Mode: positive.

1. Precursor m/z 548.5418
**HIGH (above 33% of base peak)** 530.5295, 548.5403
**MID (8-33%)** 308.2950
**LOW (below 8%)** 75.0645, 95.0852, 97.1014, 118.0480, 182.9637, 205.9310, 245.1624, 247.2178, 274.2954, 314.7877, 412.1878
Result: Mass differences fit H2O to 530.5295. Ranked ion formulas (unconfirmed): C36H70NO2+ (50% of fragment height). If C36H70NO2+: fragments: 530.5295 C36H68NO+, 308.2950 C20H38NO+, 97.1014 C7H13+, 95.0852 C7H11+. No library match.

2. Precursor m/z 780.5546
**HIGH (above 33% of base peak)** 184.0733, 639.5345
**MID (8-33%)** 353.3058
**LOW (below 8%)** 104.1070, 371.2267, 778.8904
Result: Ion formula probably C42H80NNaO8P+. This ion alone may not settle the call.
Annotated peaks: 353.3058: C22H41O3+; 104.1070: C5H14NO+

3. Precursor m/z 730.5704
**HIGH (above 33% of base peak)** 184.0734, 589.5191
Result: Ion formula probably C41H81NO7P+.
Annotated peaks: 589.5191: C38H69O4+; 184.0734: C5H15NO4P+

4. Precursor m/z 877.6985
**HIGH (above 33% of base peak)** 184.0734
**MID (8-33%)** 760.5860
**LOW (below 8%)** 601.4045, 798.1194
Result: Tentatively the lipid PS O-42:1 (C48H94NO9P, [M+NH4]+).
Annotated peaks: 760.5860: C42H83NO8P+; 184.0734: C5H15NO4P+

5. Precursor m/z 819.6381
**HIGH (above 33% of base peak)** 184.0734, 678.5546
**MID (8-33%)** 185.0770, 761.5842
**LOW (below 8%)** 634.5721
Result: Likely the lipid SM 43:6;O2 (C48H87N2O6P, [M+H]+).
Annotated peaks: 761.5842: C46H82O6P+ (loss of C2H6N2); 184.0734: C5H15NO4P+

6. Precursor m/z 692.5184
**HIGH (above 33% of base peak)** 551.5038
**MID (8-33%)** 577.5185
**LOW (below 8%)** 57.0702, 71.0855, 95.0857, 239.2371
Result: Tentatively the lipid PE 32:0 (C37H74NO8P, [M+H]+).
Annotated peaks: 551.5038: C35H67O4+; 239.2371: C16H31O+

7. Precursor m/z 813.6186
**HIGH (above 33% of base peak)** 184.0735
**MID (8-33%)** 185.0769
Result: Likely the lipid PC 38:3 (C46H86NO8P, [M+H]+). What was isolated is the M+1 isotope of that ion.

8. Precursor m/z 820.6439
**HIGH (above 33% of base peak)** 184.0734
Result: Tentatively the lipid SM 43:6;O2 (C48H87N2O6P, [M+H]+). What was isolated is the M+1 isotope of that ion.

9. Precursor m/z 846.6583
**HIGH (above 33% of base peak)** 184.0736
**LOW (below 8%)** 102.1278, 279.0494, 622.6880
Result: Likely the lipid PS O-41:1 (C47H92NO9P, [M+H]+).
Annotated peaks: 622.6880: C42H88NO+; 184.0736: C5H15NO4P+; 102.1278: C6H16N+

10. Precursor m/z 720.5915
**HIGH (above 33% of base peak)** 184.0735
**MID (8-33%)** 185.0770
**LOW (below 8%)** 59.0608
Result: Likely the lipid PC O-32:0 (C40H82NO7P, [M+H]+).
Annotated peaks: 184.0735: C5H15NO4P+

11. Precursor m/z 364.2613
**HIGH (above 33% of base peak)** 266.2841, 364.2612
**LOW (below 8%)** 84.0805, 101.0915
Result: Ion formula probably C18H39NO4P+.
Annotated peaks: 364.2612: precursor; 266.2841: C18H36N+ (loss of H3PO4)

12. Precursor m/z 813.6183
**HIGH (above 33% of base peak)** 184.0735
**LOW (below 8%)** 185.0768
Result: Likely the lipid PC 38:3 (C46H86NO8P, [M+H]+). What was isolated is the M+1 isotope of that ion.

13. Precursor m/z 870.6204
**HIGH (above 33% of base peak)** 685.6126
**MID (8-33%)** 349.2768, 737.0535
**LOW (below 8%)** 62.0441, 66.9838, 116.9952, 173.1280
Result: Ion formula probably C46H90NNaO10P+. This ion alone may not settle the call.

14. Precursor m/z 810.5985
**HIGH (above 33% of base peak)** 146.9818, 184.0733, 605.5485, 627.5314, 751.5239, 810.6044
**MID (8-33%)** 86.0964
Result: Composition C44H86NNaO8P+; not identified further. A better scan would help confirm this.
Annotated peaks: 810.6044: precursor; 751.5239: C41H77NaO8P+ (loss of C3H9N); 627.5314: C39H72NaO4+; 146.9818: C2H5NaO4P+; 86.0964: C5H12N+

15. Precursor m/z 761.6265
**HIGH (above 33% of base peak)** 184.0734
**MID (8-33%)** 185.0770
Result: Likely the lipid PC O-35:1 (C43H86NO7P, [M+H]+). What was isolated is the M+1 isotope of that ion.

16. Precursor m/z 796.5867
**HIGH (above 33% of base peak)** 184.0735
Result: Ion C45H83NO8P+, likely [M+H]+ of C45H82NO8P; structure open. Class: Glycerophospholipids. A better scan would help confirm this.
Annotated peaks: 184.0735: C5H15NO4P+

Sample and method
Organism or sample type: Homo sapiens
Instrument: Thermo Q Exactive Orbitrap
Method: positive polarity, reversed-phase C18
Extract: butanol-methanol (1:1)
Strain: LNCaP AI
Material: LNCaP AI cells
This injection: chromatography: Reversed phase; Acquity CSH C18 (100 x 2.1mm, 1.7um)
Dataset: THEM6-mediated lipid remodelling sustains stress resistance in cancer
